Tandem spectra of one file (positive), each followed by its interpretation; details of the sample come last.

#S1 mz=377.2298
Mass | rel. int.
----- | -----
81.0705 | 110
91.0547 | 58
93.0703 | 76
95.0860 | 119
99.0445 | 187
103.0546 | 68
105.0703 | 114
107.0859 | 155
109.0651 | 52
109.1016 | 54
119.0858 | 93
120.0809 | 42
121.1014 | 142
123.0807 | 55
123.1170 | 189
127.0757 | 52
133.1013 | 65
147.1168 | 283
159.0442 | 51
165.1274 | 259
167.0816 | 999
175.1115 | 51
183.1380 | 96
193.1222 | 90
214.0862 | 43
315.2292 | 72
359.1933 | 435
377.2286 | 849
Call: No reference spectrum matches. Formula: undetermined. By mass alone: 167.0816 C8H11N2O2+, 165.1274 C11H17O+, 147.1168 C11H15+, 133.1013 C10H13+, 127.0757 C7H11O2+, 123.1170 C9H15+, 123.0807 C8H11O+, 121.1014 C9H13+, 119.0858 C9H11+, 109.1016 C8H13+, 109.0651 C7H9O+, 107.0859 C8H11+, 105.0703 C8H9+, 103.0546 C8H7+, 99.0445 C5H7O2+, 95.0860 C7H11+, 93.0703 C7H9+, 91.0547 C7H7+, 81.0705 C6H9+. Retention 9.9 min.

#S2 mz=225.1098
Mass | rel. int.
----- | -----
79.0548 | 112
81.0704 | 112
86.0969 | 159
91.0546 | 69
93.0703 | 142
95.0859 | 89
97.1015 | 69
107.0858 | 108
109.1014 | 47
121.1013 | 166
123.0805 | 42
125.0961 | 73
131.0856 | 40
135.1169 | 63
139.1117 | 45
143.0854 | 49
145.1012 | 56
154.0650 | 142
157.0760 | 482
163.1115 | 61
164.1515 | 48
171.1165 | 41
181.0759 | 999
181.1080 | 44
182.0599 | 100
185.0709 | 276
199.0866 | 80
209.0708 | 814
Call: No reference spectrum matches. Formula: undetermined. By mass alone: 157.0760 C10H9N2+, 125.0961 C8H13O+, 97.1015 C7H13+, 95.0859 C7H11+, 86.0969 C5H12N+, 81.0704 C6H9+. Often a marker: 86.0969 (leucine or isoleucine immonium); isomers are possible. Retention 9.9 min.

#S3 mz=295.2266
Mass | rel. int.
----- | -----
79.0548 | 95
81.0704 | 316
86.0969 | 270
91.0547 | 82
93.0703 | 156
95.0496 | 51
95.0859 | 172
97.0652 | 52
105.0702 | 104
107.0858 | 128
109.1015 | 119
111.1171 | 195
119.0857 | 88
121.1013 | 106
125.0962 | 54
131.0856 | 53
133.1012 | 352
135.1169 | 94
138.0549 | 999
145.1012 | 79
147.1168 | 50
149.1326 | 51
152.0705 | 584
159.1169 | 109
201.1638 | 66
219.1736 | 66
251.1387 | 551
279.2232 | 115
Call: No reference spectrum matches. Formula: undetermined. By mass alone: 149.1326 C11H17+, 135.1169 C10H15+, 133.1012 C10H13+, 125.0962 C8H13O+, 121.1013 C9H13+, 119.0857 C9H11+, 111.1171 C8H15+, 109.1015 C8H13+, 107.0858 C8H11+, 105.0702 C8H9+, 97.0652 C6H9O+, 95.0859 C7H11+, 95.0496 C6H7O+, 93.0703 C7H9+, 91.0547 C7H7+, 86.0969 C5H12N+, 81.0704 C6H9+, 79.0548 C6H7+. Often a marker: 86.0969 (leucine or isoleucine immonium); isomers are possible. Retention 9.9 min.

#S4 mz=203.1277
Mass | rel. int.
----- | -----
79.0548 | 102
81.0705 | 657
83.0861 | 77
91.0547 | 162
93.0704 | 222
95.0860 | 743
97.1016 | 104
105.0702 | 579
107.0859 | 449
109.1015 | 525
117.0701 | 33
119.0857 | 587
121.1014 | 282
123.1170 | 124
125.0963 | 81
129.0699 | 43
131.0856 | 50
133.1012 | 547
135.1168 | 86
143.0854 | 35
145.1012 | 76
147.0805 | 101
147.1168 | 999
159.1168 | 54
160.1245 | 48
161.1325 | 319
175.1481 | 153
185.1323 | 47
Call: Ion C10H19O4+, likely [M+H]+ of C10H18O4; structure open. Confidence 0.82. Retention 9.9 min.
Ranked candidates for C10H18O4 [M+H]+: Sebacic acid, O=C(O)CCCCCCCCC(=O)O 0.07; Dibutyl oxalate, CCCCOC(=O)C(=O)OCCCC 0.03; not listed 0.90
Peak formulas, by exact mass: 79.0548 C6H7+ (C4H12O4 lost); 81.0705 C6H9+ (C4H10O4 lost); 83.0861 C6H11+ (C4H8O4 lost); 91.0547 C7H7+ (C3H12O4 lost); 93.0704 C7H9+ (C3H10O4 lost); 95.0860 C7H11+ (C3H8O4 lost); 97.1016 C7H13+ (C3H6O4 lost); 105.0702 C8H9+ (C2H10O4 lost); 107.0859 C8H11+ (C2H8O4 lost); 109.1015 C8H13+ (C2H6O4 lost); 119.0857 C9H11+ (CH8O4 lost); 121.1014 C9H13+ (CH6O4 lost); 123.1170 C9H15+ (CH4O4 lost); 125.0963 C8H13O+ (C2H6O3 lost); 131.0856 C10H11+ (H8O4 lost)

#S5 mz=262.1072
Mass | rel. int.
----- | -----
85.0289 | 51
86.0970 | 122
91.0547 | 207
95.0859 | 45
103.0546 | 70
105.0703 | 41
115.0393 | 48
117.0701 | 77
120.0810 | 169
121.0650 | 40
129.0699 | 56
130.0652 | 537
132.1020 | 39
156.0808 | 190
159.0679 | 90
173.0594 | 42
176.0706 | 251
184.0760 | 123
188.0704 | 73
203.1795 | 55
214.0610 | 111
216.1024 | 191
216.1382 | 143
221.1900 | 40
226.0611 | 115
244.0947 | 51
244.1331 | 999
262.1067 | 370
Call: Ion formula C14H16NO4+; adduct and structure open. Confidence 0.97. Retention 9.9 min.
Peak formulas, by exact mass: 85.0289 C4H5O2+ (C10H11NO2 lost); 91.0547 C7H7+ (C7H9NO4 lost); 95.0859 C7H11+ (C7H5NO4 lost); 103.0546 C8H7+ (C6H9NO4 lost); 105.0703 C8H9+ (C6H7NO4 lost); 115.0393 C5H7O3+ (C9H9NO lost); 117.0701 C9H9+ (C5H7NO4 lost); 120.0810 C8H10N+ (C6H6O4 lost); 129.0699 C10H9+ (C4H7NO4 lost); 130.0652 C9H8N+ (C5H8O4 lost); 156.0808 C11H10N+ (C3H6O4 lost); 173.0594 C11H9O2+ (C3H7NO2 lost); 176.0706 C10H10NO2+ (C4H6O2 lost); 184.0760 C12H10NO+ (C2H6O3 lost); 188.0704 C11H10NO2+ (C3H6O2 lost); 216.1024 C13H14NO2+ (CH2O2 lost); 262.1067 C14H16NO4+ precursor

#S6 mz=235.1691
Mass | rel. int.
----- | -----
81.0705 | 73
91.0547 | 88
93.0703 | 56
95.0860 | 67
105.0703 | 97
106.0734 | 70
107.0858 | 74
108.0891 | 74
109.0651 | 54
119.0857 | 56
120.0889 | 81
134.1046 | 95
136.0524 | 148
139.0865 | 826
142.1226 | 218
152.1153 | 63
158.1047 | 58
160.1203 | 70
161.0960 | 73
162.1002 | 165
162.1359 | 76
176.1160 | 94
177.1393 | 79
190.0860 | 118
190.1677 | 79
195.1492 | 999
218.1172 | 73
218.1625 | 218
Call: Ion C15H23O2+, likely [M+H]+ of C15H22O2; structure open. Much of the strong signal is not assigned to this ion. Retention 10.0 min.

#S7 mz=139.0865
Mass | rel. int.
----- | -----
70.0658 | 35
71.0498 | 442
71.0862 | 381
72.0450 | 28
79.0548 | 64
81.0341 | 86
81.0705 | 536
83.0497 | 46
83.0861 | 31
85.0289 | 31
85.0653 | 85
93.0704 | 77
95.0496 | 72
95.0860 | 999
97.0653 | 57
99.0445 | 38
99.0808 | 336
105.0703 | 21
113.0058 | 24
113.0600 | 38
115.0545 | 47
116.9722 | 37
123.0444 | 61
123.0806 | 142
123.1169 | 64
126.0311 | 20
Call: Ion formula probably C7H11N2O+. Confidence 0.78. Retention 10.0 min.
Peak formulas, by exact mass: 71.0498 C4H7O+ (C3H4N2 lost); 71.0862 C5H11+ (C2N2O lost); 79.0548 C6H7+ (CH4N2O lost); 81.0341 C5H5O+ (C2H6N2 lost); 81.0705 C6H9+ (CH2N2O lost); 83.0497 C5H7O+ (C2H4N2 lost); 85.0653 C5H9O+ (C2H2N2 lost); 95.0496 C6H7O+ (CH4N2 lost); 97.0653 C6H9O+ (CH2N2 lost); 99.0808 C6H11O+ (CN2 lost)

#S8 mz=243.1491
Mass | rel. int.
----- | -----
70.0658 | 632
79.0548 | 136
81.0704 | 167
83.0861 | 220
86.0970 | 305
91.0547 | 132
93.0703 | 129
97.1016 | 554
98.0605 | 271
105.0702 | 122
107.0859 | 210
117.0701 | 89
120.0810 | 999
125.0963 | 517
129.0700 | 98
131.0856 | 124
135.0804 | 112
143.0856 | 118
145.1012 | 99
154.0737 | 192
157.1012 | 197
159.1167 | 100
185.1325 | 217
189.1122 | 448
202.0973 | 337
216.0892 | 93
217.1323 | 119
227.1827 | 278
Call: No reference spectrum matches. Formula: undetermined. By mass alone: 159.1167 C12H15+, 157.1012 C12H13+, 145.1012 C11H13+, 143.0856 C11H11+, 135.0804 C9H11O+, 131.0856 C10H11+, 129.0700 C10H9+, 120.0810 C8H10N+, 117.0701 C9H9+, 107.0859 C8H11+, 105.0702 C8H9+, 98.0605 C5H8NO+, 97.1016 C7H13+, 93.0703 C7H9+, 91.0547 C7H7+, 86.0970 C5H12N+, 83.0861 C6H11+, 81.0704 C6H9+, 79.0548 C6H7+. Often a marker: 120.0810 (phenylalanine immonium), 86.0970 (leucine or isoleucine immonium); isomers are possible. Retention 10.0 min.

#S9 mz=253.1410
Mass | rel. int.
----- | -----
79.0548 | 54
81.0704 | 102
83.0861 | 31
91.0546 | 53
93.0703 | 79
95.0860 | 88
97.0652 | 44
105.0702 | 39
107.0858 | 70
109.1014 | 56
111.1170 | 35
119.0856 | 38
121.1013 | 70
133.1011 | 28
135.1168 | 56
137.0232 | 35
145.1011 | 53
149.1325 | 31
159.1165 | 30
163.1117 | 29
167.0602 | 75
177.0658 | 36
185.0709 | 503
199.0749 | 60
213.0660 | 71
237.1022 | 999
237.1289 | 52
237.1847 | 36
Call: Ion formula probably C12H22NaO4+. This spectrum alone may not be enough to confirm it. Much of the strong signal is not assigned to this ion. Retention 10.0 min.

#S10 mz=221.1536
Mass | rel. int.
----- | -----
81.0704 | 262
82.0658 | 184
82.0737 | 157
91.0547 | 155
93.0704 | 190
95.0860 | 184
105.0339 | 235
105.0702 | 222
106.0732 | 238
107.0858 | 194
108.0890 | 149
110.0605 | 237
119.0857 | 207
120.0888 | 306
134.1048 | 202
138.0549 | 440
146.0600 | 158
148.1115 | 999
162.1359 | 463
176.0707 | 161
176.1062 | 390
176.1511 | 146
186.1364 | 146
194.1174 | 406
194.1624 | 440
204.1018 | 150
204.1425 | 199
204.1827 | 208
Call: Ion formula probably C14H21O2+. Much of the strong signal is not assigned to this ion. Retention 10.0 min.

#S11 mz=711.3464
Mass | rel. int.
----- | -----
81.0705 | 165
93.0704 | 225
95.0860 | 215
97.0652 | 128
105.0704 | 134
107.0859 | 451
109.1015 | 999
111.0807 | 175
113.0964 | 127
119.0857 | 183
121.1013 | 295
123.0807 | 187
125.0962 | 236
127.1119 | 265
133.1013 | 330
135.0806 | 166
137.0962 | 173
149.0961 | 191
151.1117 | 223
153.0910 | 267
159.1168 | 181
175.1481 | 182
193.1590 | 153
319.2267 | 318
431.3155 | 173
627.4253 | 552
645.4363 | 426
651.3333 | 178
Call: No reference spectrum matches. Formula: undetermined. By mass alone: 159.1168 C12H15+, 151.1117 C10H15O+, 149.0961 C10H13O+, 137.0962 C9H13O+, 135.0806 C9H11O+, 133.1013 C10H13+, 127.1119 C8H15O+, 125.0962 C8H13O+, 123.0807 C8H11O+, 121.1013 C9H13+, 119.0857 C9H11+, 113.0964 C7H13O+, 111.0807 C7H11O+, 109.1015 C8H13+, 107.0859 C8H11+, 105.0704 C8H9+, 97.0652 C6H9O+, 95.0860 C7H11+, 93.0704 C7H9+. Retention 10.0 min.

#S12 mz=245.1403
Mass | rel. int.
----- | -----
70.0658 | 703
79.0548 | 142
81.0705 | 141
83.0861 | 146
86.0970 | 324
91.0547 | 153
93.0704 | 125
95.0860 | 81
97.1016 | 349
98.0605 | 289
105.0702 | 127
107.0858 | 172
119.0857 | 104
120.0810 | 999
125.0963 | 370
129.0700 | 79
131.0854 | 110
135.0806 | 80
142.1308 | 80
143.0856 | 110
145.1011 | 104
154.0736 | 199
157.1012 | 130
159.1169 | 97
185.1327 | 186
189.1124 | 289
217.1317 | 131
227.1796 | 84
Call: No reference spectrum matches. Formula: undetermined. By mass alone: 125.0963 C8H13O+, 120.0810 C8H10N+, 107.0858 C8H11+, 98.0605 C5H8NO+, 97.1016 C7H13+, 95.0860 C7H11+, 93.0704 C7H9+, 86.0970 C5H12N+, 83.0861 C6H11+, 81.0705 C6H9+, 79.0548 C6H7+. Often a marker: 120.0810 (phenylalanine immonium), 86.0970 (leucine or isoleucine immonium); isomers are possible. Retention 10.0 min.

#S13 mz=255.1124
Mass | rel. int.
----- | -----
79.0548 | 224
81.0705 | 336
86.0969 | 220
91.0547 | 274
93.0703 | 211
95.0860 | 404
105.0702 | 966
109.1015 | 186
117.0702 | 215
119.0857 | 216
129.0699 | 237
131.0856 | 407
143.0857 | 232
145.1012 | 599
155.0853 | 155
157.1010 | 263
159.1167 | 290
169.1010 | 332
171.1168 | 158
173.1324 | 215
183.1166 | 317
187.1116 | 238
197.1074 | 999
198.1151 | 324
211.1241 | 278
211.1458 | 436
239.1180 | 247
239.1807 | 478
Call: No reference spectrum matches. Candidate ion formulas, none certain: C15H15N2O2+ (score 0.61, explains 85%). The first would be C15H14N2O2 as [M+H]+. Assuming C15H15N2O2+: peaks explained: 211.1241 C14H15N2+, 197.1074 C13H13N2+, 187.1116 C13H15O+, 183.1166 C14H15+, 171.1168 C13H15+, 169.1010 C13H13+, 159.1167 C12H15+, 157.1010 C12H13+, 155.0853 C12H11+, 145.1012 C11H13+, 143.0857 C11H11+, 131.0856 C10H11+, 129.0699 C10H9+, 119.0857 C9H11+, 117.0702 C9H9+, 105.0702 C8H9+, 95.0860 C7H11+, 93.0703 C7H9+, 91.0547 C7H7+, 81.0705 C6H9+, 79.0548 C6H7+. Precursor loses CO2 to 211.1241. Retention 10.1 min.

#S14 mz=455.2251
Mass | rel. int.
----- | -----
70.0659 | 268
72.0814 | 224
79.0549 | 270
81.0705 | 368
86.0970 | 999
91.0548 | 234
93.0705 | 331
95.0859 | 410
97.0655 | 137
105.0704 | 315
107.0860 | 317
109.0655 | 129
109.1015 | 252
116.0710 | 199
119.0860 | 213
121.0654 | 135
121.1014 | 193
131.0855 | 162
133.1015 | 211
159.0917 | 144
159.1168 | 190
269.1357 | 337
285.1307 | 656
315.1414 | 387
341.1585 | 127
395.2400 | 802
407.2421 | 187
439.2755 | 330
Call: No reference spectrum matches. Candidate ion formulas, none certain: C19H31N6O7+ (score 0.09, explains 82%). By mass alone: 159.1168 C12H15+, 159.0917 C10H11N2+, 133.1015 C10H13+, 131.0855 C10H11+, 121.1014 C9H13+, 121.0654 C8H9O+, 119.0860 C9H11+, 116.0710 C5H10NO2+, 109.1015 C8H13+, 107.0860 C8H11+, 105.0704 C8H9+, 95.0859 C7H11+, 93.0705 C7H9+, 91.0548 C7H7+, 86.0970 C5H12N+, 81.0705 C6H9+. Often a marker: 91.0548 (benzyl or tropylium), 86.0970 (leucine or isoleucine immonium); isomers are possible. Retention 10.1 min.

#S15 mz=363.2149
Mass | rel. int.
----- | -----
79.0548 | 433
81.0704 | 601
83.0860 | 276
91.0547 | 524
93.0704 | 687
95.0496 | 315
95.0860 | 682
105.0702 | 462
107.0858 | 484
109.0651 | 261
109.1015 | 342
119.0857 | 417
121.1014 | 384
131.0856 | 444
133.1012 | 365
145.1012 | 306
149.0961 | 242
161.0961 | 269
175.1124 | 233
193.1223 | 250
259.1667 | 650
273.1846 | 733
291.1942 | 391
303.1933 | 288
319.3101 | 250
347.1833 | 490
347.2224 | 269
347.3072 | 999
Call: Ion formula probably C21H31O5+. Confidence 0.80. Retention 10.1 min.
Peak formulas, by exact mass: 79.0548 C6H7+; 81.0704 C6H9+; 83.0860 C6H11+; 91.0547 C7H7+; 93.0704 C7H9+; 95.0496 C6H7O+; 95.0860 C7H11+; 105.0702 C8H9+; 107.0858 C8H11+; 109.0651 C7H9O+; 109.1015 C8H13+; 119.0857 C9H11+; 121.1014 C9H13+; 131.0856 C10H11+; 133.1012 C10H13+; 145.1012 C11H13+; 149.0961 C10H13O+; 161.0961 C11H13O+; 175.1124 C12H15O+ (C9H16O4 lost); 193.1223 C12H17O2+ (C9H14O3 lost); 273.1846 C18H25O2+ (C3H6O3 lost)

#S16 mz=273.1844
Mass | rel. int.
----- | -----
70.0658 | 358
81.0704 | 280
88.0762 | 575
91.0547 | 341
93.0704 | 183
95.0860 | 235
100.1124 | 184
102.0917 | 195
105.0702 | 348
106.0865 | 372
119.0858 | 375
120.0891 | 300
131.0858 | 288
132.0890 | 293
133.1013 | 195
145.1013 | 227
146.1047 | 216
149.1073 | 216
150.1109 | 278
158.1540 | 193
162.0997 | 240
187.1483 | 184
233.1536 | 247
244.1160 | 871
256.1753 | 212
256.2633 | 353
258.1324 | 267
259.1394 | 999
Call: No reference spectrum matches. Formula: undetermined. By mass alone: 145.1013 C11H13+, 133.1013 C10H13+, 131.0858 C10H11+, 119.0858 C9H11+, 105.0702 C8H9+, 100.1124 C6H14N+, 95.0860 C7H11+, 93.0704 C7H9+, 91.0547 C7H7+, 81.0704 C6H9+. Often a marker: 91.0547 (benzyl or tropylium); isomers are possible. Retention 10.1 min.

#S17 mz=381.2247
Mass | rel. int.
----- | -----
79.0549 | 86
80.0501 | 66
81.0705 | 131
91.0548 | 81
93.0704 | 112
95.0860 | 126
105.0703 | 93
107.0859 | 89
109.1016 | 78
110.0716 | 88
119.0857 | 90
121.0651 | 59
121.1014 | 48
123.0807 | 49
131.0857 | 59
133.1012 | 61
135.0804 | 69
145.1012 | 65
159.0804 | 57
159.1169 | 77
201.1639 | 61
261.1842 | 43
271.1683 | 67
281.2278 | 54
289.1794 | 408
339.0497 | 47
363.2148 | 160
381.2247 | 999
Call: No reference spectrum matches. Formula: undetermined. Precursor loses H2O to 363.2148. By mass alone: 159.1169 C12H15+, 145.1012 C11H13+, 135.0804 C9H11O+, 133.1012 C10H13+, 131.0857 C10H11+, 123.0807 C8H11O+, 121.1014 C9H13+, 121.0651 C8H9O+, 119.0857 C9H11+, 110.0716 C5H8N3+, 109.1016 C8H13+, 107.0859 C8H11+, 105.0703 C8H9+, 95.0860 C7H11+, 93.0704 C7H9+, 91.0548 C7H7+. Often a marker: 110.0716 (histidine immonium), 91.0548 (benzyl or tropylium); isomers are possible. Retention 10.1 min.

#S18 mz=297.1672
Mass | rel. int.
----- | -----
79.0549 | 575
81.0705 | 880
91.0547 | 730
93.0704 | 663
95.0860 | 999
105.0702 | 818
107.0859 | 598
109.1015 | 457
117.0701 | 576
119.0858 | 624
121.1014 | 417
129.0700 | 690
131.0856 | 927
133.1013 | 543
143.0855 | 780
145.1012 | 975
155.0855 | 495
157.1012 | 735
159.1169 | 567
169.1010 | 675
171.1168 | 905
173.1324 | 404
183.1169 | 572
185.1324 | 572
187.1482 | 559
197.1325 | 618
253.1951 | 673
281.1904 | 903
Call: Ion formula probably C14H26NaO5+. This ion alone may not settle the call. Confidence 0.62. Retention 10.2 min.
Peak formulas, by exact mass: 79.0549 C6H7+; 81.0705 C6H9+; 91.0547 C7H7+; 93.0704 C7H9+; 95.0860 C7H11+; 105.0702 C8H9+ (C6H17NaO5 lost); 107.0859 C8H11+ (C6H15NaO5 lost); 109.1015 C8H13+ (C6H13NaO5 lost); 117.0701 C9H9+ (C5H17NaO5 lost); 119.0858 C9H11+ (C5H15NaO5 lost); 121.1014 C9H13+ (C5H13NaO5 lost); 129.0700 C10H9+ (C4H17NaO5 lost); 131.0856 C10H11+ (C4H15NaO5 lost); 133.1013 C10H13+ (C4H13NaO5 lost); 143.0855 C11H11+ (C3H15NaO5 lost); 145.1012 C11H13+ (C3H13NaO5 lost); 155.0855 C12H11+ (C2H15NaO5 lost); 157.1012 C12H13+ (C2H13NaO5 lost); 159.1169 C12H15+ (C2H11NaO5 lost); 169.1010 C13H13+ (CH13NaO5 lost); 171.1168 C13H15+ (CH11NaO5 lost); 173.1324 C13H17+ (CH9NaO5 lost)

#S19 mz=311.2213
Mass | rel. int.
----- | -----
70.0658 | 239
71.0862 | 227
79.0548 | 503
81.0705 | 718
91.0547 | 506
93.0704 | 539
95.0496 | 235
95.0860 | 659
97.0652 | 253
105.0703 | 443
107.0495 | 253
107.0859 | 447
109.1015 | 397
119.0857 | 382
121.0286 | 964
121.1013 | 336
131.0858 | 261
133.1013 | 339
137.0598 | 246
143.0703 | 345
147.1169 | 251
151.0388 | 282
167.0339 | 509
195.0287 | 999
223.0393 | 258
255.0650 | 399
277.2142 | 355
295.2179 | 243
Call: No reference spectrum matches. Formula: undetermined. By mass alone: 147.1169 C11H15+, 143.0703 C7H11O3+, 137.0598 C8H9O2+, 133.1013 C10H13+, 121.1013 C9H13+, 119.0857 C9H11+, 109.1015 C8H13+, 107.0859 C8H11+, 107.0495 C7H7O+, 105.0703 C8H9+, 97.0652 C6H9O+, 95.0860 C7H11+, 95.0496 C6H7O+, 93.0704 C7H9+, 91.0547 C7H7+, 81.0705 C6H9+, 79.0548 C6H7+. Often a marker: 91.0547 (benzyl or tropylium); isomers are possible. Retention 10.2 min.

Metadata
Acquired on: Q Exactive
Preparation in this study: Agar plate cultures extracted with ethyl acetate, dried, redissolved in methanol; Vanquish UHPLC, C18 column, water/acetonitrile with formic acid gradient, Q Exactive Orbitrap, mixed polarity mode.
Run details: medium: modified maltose-yeast extract-malt extract agar; run type: medium control
Study: Metabolomics of plant pathogen Streptomyces sp. 11-1-2
